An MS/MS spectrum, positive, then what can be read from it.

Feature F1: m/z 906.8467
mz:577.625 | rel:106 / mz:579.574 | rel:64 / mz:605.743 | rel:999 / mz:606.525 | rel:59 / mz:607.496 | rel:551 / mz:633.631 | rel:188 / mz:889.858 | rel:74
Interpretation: Ion formula probably C57H112NO6+. It comes off at 29.5 min.

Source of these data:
Instrument: LTQ Velos ETD
Run type: pooled QC
Method: LC-MS/MS lipidomics positive mode
Title: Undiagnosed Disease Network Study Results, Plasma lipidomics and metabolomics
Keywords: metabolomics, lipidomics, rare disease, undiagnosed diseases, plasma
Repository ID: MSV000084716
